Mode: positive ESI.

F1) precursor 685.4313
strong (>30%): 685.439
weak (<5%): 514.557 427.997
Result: The ion is C42H63NaO4P+. This ion alone may not settle the call. RT = 3.8 min

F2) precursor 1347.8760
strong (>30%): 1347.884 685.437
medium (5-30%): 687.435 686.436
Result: The ion is C84H126NaO8P2+. This ion alone may not settle the call. Some main peaks are unassigned, so the spectrum may be mixed. RT = 3.8 min

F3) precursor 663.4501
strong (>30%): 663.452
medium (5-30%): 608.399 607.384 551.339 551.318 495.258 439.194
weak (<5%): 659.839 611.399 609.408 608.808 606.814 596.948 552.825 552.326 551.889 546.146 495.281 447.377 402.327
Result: Ion C42H64O4P+, likely [M+H]+ of C42H63O4P; structure open. Estimated probability 0.89. RT = 3.9 min.
Possible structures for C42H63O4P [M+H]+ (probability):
- Tris(2,4-di-tert-butylphenyl)phosphate, CC(C)(C)c1ccc(OP(=O)(Oc2ccc(C(C)(C)C)cc2C(C)(C)C)Oc2ccc(C(C)(C)C)cc2C(C)(C)C)c(C(C)(C)C)c1, p=0.25
- tris(3,5-dibutylphenyl) phosphate, CCCCc1cc(CCCC)cc(OP(=O)(Oc2cc(CCCC)cc(CCCC)c2)Oc2cc(CCCC)cc(CCCC)c2)c1, p=0.04
- CC(C)(C)c1cc(OP(=O)(Oc2ccc(C(C)(C)C)cc2C(C)(C)C)Oc2ccc(C(C)(C)C)cc2C(C)(C)C)cc(C(C)(C)C)c1, p=0.03
- none of these, p=0.68
Peak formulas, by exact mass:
- 607.384: C38H56O4P+ (loss of C4H8)
- 609.408: C38H58O4P+ (loss of C4H6)
- 663.452: C42H64O4P+ (precursor)

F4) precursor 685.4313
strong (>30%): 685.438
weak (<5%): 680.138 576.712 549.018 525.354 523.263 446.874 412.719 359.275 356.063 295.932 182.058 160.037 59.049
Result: The ion is C42H63NaO4P+. This ion alone may not settle the call. RT = 4.0 min

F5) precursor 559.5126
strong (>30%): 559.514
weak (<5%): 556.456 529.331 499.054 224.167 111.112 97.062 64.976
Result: The ion is C34H68N2NaO2+. This ion alone may not settle the call. RT = 4.0 min

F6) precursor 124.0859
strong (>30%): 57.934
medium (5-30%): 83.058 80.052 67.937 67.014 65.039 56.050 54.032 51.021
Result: The ion is C6H10N3+. A better scan would help confirm this. Some main peaks are unassigned, so the spectrum may be mixed. RT = 4.0 min

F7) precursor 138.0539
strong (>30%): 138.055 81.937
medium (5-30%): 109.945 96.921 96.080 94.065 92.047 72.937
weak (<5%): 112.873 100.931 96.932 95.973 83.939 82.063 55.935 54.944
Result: The ion is C7H8NO2+. A better scan would help confirm this. Some main peaks are unassigned, so the spectrum may be mixed. RT = 4.1 min

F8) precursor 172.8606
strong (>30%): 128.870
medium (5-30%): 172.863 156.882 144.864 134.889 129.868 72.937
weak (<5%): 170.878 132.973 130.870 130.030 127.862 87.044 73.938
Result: Likely inorganic or metal-containing ion. Estimated probability 0.80. RT = 4.1 min

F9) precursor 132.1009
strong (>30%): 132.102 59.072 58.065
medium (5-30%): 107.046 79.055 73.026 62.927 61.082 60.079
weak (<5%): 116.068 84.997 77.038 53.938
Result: Likely Beta-alanine betaine, C[N+](C)(C)CCC(=O)[O-] or a close isomer (C6H13NO2, [M+H]+). A better scan would help confirm this. Estimated probability 0.72. RT = 4.3 min.
Possible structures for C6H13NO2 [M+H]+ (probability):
- Beta-alanine betaine, C[N+](C)(C)CCC(=O)[O-], p=0.72
- none of these, p=0.28
Peak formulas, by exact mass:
- 58.065: C3H8N+ dimethyliminium
- 60.079: C3H10N+ protonated trimethylamine
- 79.055: C6H7+ (loss of 2 H2O + NH3)
- 132.102: C6H14NO2+ (precursor)

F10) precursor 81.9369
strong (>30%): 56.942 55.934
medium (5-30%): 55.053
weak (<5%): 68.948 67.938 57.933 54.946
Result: Likely inorganic or metal-containing ion. Estimated probability 0.80. RT = 4.3 min

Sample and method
Species: Antarctic bacteria
Instrument: Agilent QTOF
Dataset: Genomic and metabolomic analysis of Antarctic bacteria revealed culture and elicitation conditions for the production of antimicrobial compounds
